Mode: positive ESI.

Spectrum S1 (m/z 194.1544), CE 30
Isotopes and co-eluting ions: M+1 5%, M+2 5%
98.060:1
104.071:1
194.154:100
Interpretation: Tentative composition C12H20NO+. Estimated probability 0.78. Retention time: 746 s.
Peak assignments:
  m/z 98.060 C5H8NO+ (loss of C7H12)
  m/z 194.154 C12H20NO+ (precursor)

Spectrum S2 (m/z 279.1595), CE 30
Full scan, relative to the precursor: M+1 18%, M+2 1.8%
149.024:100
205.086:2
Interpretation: Tentatively Dibutyl phthalate, CCCCOC(=O)c1ccccc1C(=O)OCCCC or a related isomer (C16H22O4, [M+H]+). Estimated probability 0.61. Retention time: 747 s.
Peak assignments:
  m/z 149.024 C8H5O3+
Structure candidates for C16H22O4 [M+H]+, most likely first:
  Dibutyl phthalate, CCCCOC(=O)c1ccccc1C(=O)OCCCC 48%
  Diisobutyl phthalate, CC(C)COC(=O)c1ccccc1C(=O)OCC(C)C 7%
  Octyl hydrogen phthalate, CCCCCCCCOC(=O)c1ccccc1C(=O)O 5%
  not listed 40%

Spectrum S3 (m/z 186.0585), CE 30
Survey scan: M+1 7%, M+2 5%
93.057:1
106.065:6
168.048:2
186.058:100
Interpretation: Tentative composition C8H12NO2S+. The call may need more than this one scan. Estimated probability 0.82. Retention time: 747 s.
Peak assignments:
  m/z 93.057 C6H7N+•
  m/z 106.065 C7H8N+ (loss of CH4O2S)
  m/z 168.048 C8H10NOS+ (loss of H2O)
  m/z 186.058 C8H12NO2S+ (precursor)

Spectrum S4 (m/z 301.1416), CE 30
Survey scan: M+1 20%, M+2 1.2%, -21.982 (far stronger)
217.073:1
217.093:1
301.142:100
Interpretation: Tentative composition C16H22NaO4+. A better scan would help confirm this. Retention time: 748 s.

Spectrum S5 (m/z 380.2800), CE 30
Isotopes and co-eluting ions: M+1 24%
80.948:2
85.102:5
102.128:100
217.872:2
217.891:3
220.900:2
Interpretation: Tentative composition C22H38NO4+. Estimated probability 0.82. Retention time: 748 s.
Peak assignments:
  m/z 85.102 C6H13+
  m/z 102.128 C6H16N+

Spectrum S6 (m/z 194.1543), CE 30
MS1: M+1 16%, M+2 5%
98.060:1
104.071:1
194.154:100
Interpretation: Tentative composition C12H20NO+. Retention time: 749 s.

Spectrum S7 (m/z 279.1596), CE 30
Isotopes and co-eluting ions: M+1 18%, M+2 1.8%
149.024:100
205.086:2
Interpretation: Tentatively Dibutyl phthalate, CCCCOC(=O)c1ccccc1C(=O)OCCCC or a related isomer (C16H22O4, [M+H]+). Estimated probability 0.61. Retention time: 749 s.
Peak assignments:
  m/z 149.024 C8H5O3+
Structure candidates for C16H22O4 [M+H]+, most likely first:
  Dibutyl phthalate, CCCCOC(=O)c1ccccc1C(=O)OCCCC 48%
  Diisobutyl phthalate, CC(C)COC(=O)c1ccccc1C(=O)OCC(C)C 7%
  Octyl hydrogen phthalate, CCCCCCCCOC(=O)c1ccccc1C(=O)O 5%
  not listed 40%

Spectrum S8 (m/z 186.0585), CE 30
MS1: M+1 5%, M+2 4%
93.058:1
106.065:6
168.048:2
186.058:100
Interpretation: Tentative composition C8H12NO2S+. The call may need more than this one scan. Estimated probability 0.83. Retention time: 750 s.
Peak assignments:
  m/z 93.058 C6H7N+•
  m/z 106.065 C7H8N+ (loss of CH4O2S)
  m/z 168.048 C8H10NOS+ (loss of H2O)
  m/z 186.058 C8H12NO2S+ (precursor)

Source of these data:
Organism: Arabidopsis thaliana
Acquired on: Thermo Q Exactive HF hybrid Orbitrap
Method: lipidomics, CSH C18, positive mode
Material: plant tissue
Project: Arabidopsis Nit1 knockout metabolomics
